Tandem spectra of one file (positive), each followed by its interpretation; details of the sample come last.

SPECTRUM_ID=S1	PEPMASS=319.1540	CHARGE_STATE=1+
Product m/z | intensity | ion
105.070 | 72 | C8H9+
107.085 | 84 | C8H11+
109.065 | 140 | C7H9O+
119.085 | 125 | C9H11+
133.101 | 73 | C10H13+ (C8H10O5 lost)
135.080 | 83 | C9H11O+ (C9H12O4 lost)
143.086 | 135 | C11H11+ (C7H12O5 lost)
145.101 | 146 | C11H13+ (C7H10O5 lost)
159.117 | 167 | C12H15+ (C6H8O5 lost)
171.117 | 149 | C13H15+ (C5H8O5 lost)
177.091 | 73 | C11H13O2+ (C7H10O3 lost)
185.133 | 68 | C14H17+ (C4H6O5 lost)
213.128 | 81 | C15H17O+ (C3H6O4 lost)
255.139 | 69 | C17H19O2+ (CH2O2 + H2O lost)
273.149 | 188 | C17H21O3+ (CH2O2 lost)
301.146 | 186 | 
302.176 | 72 | 
319.153 | 1000 | C18H23O5+ (precursor)
Likely formula C18H22O5 ([M+H]+, ion C18H23O5+). (p = 0.84). It comes off at 5.9 min.
Structure candidates for C18H22O5 [M+H]+, most likely first: Laurycolactone A, CC1=CC(=O)C2(C)C1CC(=O)C1(C)C3C(=O)OC(C3C)C(O)C21: 19%; 3-hydroxy-5,17-dioxo-4,5-secoestra-2,10-diene-3-oic acid, CC12CCC3C(=CC=C(O)C(=O)O)C(=O)CCC3C1CCC2=O: 7%; none of these: 74%

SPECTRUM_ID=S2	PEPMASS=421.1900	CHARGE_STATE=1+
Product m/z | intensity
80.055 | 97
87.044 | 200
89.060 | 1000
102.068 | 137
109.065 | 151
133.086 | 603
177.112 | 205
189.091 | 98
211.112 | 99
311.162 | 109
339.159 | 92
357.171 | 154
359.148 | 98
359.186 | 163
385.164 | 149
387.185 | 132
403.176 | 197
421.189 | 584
Small ions: 133.086 C6H13O3+, 109.065 C7H9O+, 89.060 C4H9O2+, 87.044 C4H7O2+. Possible markers: 133.086 (polyethylene glycol unit), 89.060 (polyethylene glycol unit). It comes off at 5.9 min.

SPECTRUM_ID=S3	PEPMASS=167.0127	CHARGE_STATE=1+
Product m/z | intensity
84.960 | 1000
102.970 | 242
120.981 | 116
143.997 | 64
Likely inorganic or metal-containing ion. (p = 0.80). It comes off at 5.9 min.

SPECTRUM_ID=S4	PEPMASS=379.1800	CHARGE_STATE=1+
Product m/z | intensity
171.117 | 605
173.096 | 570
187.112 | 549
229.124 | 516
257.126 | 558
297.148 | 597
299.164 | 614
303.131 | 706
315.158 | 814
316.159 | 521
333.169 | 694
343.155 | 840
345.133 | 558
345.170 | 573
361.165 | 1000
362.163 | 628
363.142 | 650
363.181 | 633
Likely calcium adduct ion: CaC16H34NO4Cl+. (p = 0.66). It comes off at 5.9 min.

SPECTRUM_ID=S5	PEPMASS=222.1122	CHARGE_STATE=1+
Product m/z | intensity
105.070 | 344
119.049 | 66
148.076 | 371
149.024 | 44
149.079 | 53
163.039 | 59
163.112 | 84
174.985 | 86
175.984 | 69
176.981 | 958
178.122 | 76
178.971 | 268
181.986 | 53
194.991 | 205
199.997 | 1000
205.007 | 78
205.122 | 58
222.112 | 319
The ion is C12H16NO3+. This scan alone may not settle the call. Much of the strong signal is not assigned to this ion. It comes off at 5.9 min.

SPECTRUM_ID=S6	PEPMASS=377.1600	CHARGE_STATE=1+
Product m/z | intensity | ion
107.085 | 103 | C8H11+
133.101 | 124 | C10H13+
169.101 | 69 | C13H13+
211.112 | 67 | C15H15O+ (C5H10O6 lost)
225.128 | 107 | C16H17O+ (C4H8O6 lost)
267.138 | 123 | C18H19O2+ (C2H6O5 lost)
271.133 | 69 | C17H19O3+ (C3H6O4 lost)
285.148 | 102 | C18H21O3+ (C2H4O4 lost)
313.143 | 205 | C19H21O4+ (CH2O2 + H2O lost)
313.180 | 129 | 
314.146 | 82 | 
315.158 | 111 | C19H23O4+ (CH2O3 lost)
331.154 | 150 | C19H23O5+ (CH2O2 lost)
341.140 | 115 | C20H21O5+ (2 H2O lost)
359.149 | 194 | C20H23O6+ (H2O lost)
360.148 | 142 | 
361.166 | 118 | 
377.157 | 1000 | C20H25O7+ (precursor)
Ion formula probably C20H25O7+. (p = 0.78). It comes off at 5.9 min.

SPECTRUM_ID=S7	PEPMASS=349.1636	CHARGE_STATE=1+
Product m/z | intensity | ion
107.086 | 214 | C8H11+
133.101 | 174 | C10H13+
157.101 | 180 | C12H13+ (C7H12O6 lost)
173.097 | 169 | C12H13O+ (C7H12O5 lost)
187.112 | 168 | C13H15O+ (C6H10O5 lost)
197.133 | 155 | C15H17+ (C4H8O6 lost)
225.128 | 153 | C16H17O+ (C3H8O5 lost)
243.138 | 164 | C16H19O2+ (C3H6O4 lost)
257.154 | 186 | C17H21O2+ (C2H4O4 lost)
271.132 | 177 | C17H19O3+ (C2H6O3 lost)
285.149 | 260 | C18H21O3+ (CH2O2 + H2O lost)
303.158 | 281 | C18H23O4+ (CH2O2 lost)
326.919 | 167 | 
331.154 | 328 | C19H23O5+ (H2O lost)
331.191 | 239 | 
332.153 | 289 | 
333.170 | 172 | 
349.163 | 1000 | C19H25O6+ (precursor)
Likely formula C19H24O6 ([M+H]+, ion C19H25O6+). (p = 0.86). It comes off at 5.9 min.

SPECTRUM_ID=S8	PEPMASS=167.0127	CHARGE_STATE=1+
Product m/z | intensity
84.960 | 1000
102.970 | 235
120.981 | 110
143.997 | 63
Likely inorganic or metal-containing ion. (p = 0.80). It comes off at 6.0 min.

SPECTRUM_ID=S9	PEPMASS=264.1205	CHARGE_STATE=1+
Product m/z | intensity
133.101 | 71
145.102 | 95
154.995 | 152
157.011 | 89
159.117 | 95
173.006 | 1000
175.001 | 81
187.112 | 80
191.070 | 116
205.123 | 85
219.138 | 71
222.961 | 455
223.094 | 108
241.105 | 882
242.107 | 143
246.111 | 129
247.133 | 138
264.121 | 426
Ion formula probably C12H19NNaO4+. Another ion of the same compound would help confirm this. Much of the strong signal is not assigned to this ion. It comes off at 6.0 min.

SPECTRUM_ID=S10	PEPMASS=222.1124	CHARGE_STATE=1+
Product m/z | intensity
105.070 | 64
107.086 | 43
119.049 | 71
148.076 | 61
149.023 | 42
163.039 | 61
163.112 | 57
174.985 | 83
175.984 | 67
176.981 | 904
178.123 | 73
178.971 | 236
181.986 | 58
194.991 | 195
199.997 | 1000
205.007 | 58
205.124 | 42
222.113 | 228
The ion is C12H16NO3+. This scan alone may not settle the call. Much of the strong signal is not assigned to this ion. It comes off at 6.0 min.

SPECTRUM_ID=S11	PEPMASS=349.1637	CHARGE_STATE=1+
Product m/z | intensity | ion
107.085 | 242 | C8H11+
145.101 | 165 | C11H13+
159.117 | 228 | C12H15+ (C7H10O6 lost)
171.117 | 185 | C13H15+ (C6H10O6 lost)
185.133 | 209 | C14H17+ (C5H8O6 lost)
225.127 | 186 | C16H17O+ (C3H8O5 lost)
243.138 | 222 | C16H19O2+ (C3H6O4 lost)
257.153 | 248 | C17H21O2+ (C2H4O4 lost)
285.148 | 262 | C18H21O3+ (CH2O2 + H2O lost)
303.159 | 239 | C18H23O4+ (CH2O2 lost)
313.142 | 208 | 
315.158 | 157 | 
326.919 | 263 | 
331.154 | 359 | C19H23O5+ (H2O lost)
331.191 | 185 | 
332.153 | 194 | 
333.169 | 211 | 
349.163 | 1000 | C19H25O6+ (precursor)
Likely formula C19H24O6 ([M+H]+, ion C19H25O6+). (p = 0.84). It comes off at 6.0 min.

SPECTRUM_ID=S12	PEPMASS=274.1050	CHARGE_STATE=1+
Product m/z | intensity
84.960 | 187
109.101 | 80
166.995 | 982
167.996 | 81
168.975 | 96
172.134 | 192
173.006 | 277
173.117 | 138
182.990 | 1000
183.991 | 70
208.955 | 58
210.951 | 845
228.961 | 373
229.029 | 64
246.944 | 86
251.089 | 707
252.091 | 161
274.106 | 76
Small ions: 109.101 C8H13+. It comes off at 6.0 min.

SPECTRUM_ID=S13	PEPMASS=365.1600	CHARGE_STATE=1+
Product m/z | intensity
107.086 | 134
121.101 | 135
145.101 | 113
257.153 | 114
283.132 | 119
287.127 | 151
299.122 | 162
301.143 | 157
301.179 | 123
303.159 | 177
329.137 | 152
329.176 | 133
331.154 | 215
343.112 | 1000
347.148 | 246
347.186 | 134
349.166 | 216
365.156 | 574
Small ions: 145.101 C11H13+, 121.101 C9H13+, 107.086 C8H11+. It comes off at 6.0 min.

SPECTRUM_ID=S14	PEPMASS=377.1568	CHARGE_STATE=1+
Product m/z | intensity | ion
107.086 | 100 | C8H11+
171.117 | 77 | C13H15+
187.112 | 138 | C13H15O+ (C5H11NaO6 lost)
229.122 | 135 | C15H17O2+ (C3H9NaO5 lost)
267.138 | 79 | 
269.154 | 155 | 
285.147 | 125 | 
297.147 | 133 | C17H22NaO3+ (CH4O4 lost)
313.143 | 226 | 
315.157 | 147 | C17H24NaO4+ (CH2O3 lost)
317.140 | 133 | C18H21O5+ (H5NaO2 lost)
331.154 | 169 | 
359.148 | 336 | C18H24NaO6+ (H2O lost)
359.186 | 155 | 
360.183 | 120 | 
360.253 | 215 | 
361.165 | 236 | 
377.157 | 1000 | C18H26NaO7+ (precursor)
Ion formula probably C18H26NaO7+. (p = 0.65). It comes off at 6.0 min.

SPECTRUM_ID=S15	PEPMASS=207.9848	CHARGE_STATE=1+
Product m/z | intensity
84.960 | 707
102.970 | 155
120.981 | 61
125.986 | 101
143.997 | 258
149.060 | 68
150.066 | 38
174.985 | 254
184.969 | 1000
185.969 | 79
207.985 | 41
Likely inorganic or metal-containing ion. (p = 0.80). It comes off at 6.0 min.

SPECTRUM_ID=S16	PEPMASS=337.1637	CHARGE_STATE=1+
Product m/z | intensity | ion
107.085 | 190 | C8H11+
109.065 | 210 | C7H9O+
121.101 | 191 | C9H13+
133.101 | 200 | C10H13+
145.101 | 192 | C11H13+ (C7H12O6 lost)
171.117 | 183 | C13H15+ (C5H10O6 lost)
173.096 | 207 | C12H13O+ (C6H12O5 lost)
187.112 | 200 | C13H15O+ (C5H10O5 lost)
217.122 | 204 | C14H17O2+ (C4H8O4 lost)
229.122 | 180 | C15H17O2+ (C3H8O4 lost)
257.153 | 227 | C17H21O2+ (CH4O4 lost)
273.148 | 249 | C17H21O3+ (CH2O2 + H2O lost)
291.159 | 269 | C17H23O4+ (CH2O2 lost)
301.143 | 211 | C18H21O4+ (2 H2O lost)
315.116 | 1000 | 
319.154 | 350 | C18H23O5+ (H2O lost)
321.170 | 204 | 
337.163 | 765 | C18H25O6+ (precursor)
Likely formula C18H24O6 ([M+H]+, ion C18H25O6+). (p = 0.94). It comes off at 6.0 min.
Structure candidates for C18H24O6 [M+H]+, most likely first: Dihydrotetrodecamycin, CC1OC(=O)C2=C1OC1C(O)C3(O)CCCCC3C(C)(C2=O)C1C: 4%; CC(O)C1OC(=O)CC2C3(C)CCCC4(C)C(=O)OC(C43)C3OC132 (in silico): 3%; CCCC1C2=C(CCC3=C(CC1CC)C(=O)OC3O)C(O)OC2=O: 3%; none of these: 90%

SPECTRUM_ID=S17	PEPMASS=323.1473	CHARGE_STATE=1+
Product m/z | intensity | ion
107.086 | 169 | C8H11+
135.080 | 177 | C9H11O+ (C8H12O5 lost)
147.117 | 183 | C11H15+ (C6H8O6 lost)
189.128 | 178 | C13H17O+ (C4H6O5 lost)
216.977 | 564 | 
231.138 | 288 | C15H19O2+ (C2H4O4 lost)
232.972 | 517 | 
245.117 | 204 | C15H17O3+ (C2H6O3 lost)
259.132 | 277 | C16H19O3+ (CH2O2 + H2O lost)
261.147 | 169 | 
277.143 | 190 | C16H21O4+ (CH2O2 lost)
287.126 | 199 | 
289.142 | 214 | 
301.071 | 1000 | 
305.138 | 242 | C17H21O5+ (H2O lost)
305.174 | 234 | 
307.153 | 280 | 
323.147 | 947 | C17H23O6+ (precursor)
Likely formula C17H22O6 ([M+H]+, ion C17H23O6+). This scan alone may not settle the call. (p = 0.76). It comes off at 6.1 min.

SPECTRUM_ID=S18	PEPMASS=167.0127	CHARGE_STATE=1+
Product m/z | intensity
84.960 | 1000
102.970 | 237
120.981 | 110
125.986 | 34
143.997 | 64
Likely inorganic or metal-containing ion. (p = 0.80). It comes off at 6.1 min.

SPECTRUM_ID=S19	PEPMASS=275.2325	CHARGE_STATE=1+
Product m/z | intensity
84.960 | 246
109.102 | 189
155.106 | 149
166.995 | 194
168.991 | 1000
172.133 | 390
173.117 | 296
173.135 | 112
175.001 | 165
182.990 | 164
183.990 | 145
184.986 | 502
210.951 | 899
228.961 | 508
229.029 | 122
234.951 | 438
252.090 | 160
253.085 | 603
Small ions: 173.117 C9H17O3+, 172.133 C9H18NO2+. It comes off at 6.1 min.

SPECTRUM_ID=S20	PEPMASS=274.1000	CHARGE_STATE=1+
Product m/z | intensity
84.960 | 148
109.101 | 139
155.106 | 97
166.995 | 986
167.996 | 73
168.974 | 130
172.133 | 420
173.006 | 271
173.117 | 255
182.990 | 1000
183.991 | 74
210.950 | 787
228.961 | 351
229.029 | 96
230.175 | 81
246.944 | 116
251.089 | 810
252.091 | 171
Small ions: 109.101 C8H13+. It comes off at 6.1 min.

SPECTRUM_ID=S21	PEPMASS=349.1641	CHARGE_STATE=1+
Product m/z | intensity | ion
119.085 | 209 | C9H11+
161.096 | 177 | C11H13O+ (C8H12O5 lost)
164.071 | 452 | 
171.117 | 190 | C13H15+ (C6H10O6 lost)
187.112 | 192 | C13H15O+ (C6H10O5 lost)
196.097 | 244 | 
243.138 | 255 | C16H19O2+ (C3H6O4 lost)
257.153 | 200 | C17H21O2+ (C2H4O4 lost)
285.148 | 354 | C18H21O3+ (CH2O2 + H2O lost)
303.159 | 293 | C18H23O4+ (CH2O2 lost)
313.143 | 174 | C19H21O4+ (2 H2O lost)
315.158 | 186 | 
326.920 | 197 | 
331.154 | 348 | C19H23O5+ (H2O lost)
331.190 | 207 | 
332.188 | 248 | 
333.169 | 280 | 
349.163 | 1000 | C19H25O6+ (precursor)
Likely formula C19H24O6 ([M+H]+, ion C19H25O6+). (p = 0.82). It comes off at 6.1 min.

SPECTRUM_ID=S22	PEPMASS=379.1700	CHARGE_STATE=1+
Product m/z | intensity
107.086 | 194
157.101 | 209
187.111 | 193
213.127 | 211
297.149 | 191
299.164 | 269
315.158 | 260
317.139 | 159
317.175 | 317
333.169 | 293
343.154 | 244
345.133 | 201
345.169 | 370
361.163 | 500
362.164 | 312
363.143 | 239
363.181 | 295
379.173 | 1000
Small ions: 157.101 C12H13+, 107.086 C8H11+. It comes off at 6.1 min.

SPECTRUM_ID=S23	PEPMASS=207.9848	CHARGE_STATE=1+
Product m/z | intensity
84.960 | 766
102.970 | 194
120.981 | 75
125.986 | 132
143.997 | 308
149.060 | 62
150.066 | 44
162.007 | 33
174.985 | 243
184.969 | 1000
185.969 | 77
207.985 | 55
Likely inorganic or metal-containing ion. (p = 0.80). It comes off at 6.1 min.

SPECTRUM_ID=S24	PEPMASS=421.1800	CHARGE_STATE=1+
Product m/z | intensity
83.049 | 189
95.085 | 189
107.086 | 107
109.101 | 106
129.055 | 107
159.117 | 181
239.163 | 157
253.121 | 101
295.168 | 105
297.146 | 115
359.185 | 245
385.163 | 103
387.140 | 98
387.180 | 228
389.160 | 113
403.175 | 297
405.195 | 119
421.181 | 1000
Small ions: 159.117 C12H15+, 129.055 C6H9O3+, 109.101 C8H13+, 107.086 C8H11+, 95.085 C7H11+, 83.049 C5H7O+. It comes off at 6.2 min.

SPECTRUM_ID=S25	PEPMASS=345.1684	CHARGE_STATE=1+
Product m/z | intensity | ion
81.070 | 61 | C6H9+
121.065 | 59 | C8H9O+
121.101 | 60 | C9H13+
123.081 | 77 | C8H11O+
145.101 | 70 | C11H13+
159.117 | 67 | C12H15+ (C8H10O5 lost)
183.116 | 63 | C14H15+ (C6H10O5 lost)
225.128 | 62 | C16H17O+ (C4H8O4 lost)
239.142 | 65 | C17H19O+ (C3H6O4 lost)
251.164 | 71 | 
281.152 | 71 | 
287.101 | 76 | 
299.160 | 103 | 
304.773 | 131 | 
314.139 | 77 | 
327.157 | 175 | 
328.156 | 71 | 
345.169 | 1000 | C20H25O5+ (precursor)
The ion is C20H25O5+. (p = 0.98). It comes off at 6.2 min.
Structure candidates for C20H26O6 [M+H-H2O]+, most likely first: Enmein, C=C1C(=O)C23CC1CCC2C12COC(O)C1C(C)(C)C(O)CC2OC3=O: 23%; none of these: 77%

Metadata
Source given for the study: environmental samples
Mass spectrometer: Q Exactive
Preparation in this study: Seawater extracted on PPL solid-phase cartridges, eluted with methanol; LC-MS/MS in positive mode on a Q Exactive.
Extract: PPL solid-phase extraction
Material: seawater dissolved organic matter
Method: positive mode
Project: Marine DOM Hawaii K-Bay Survey
MassIVE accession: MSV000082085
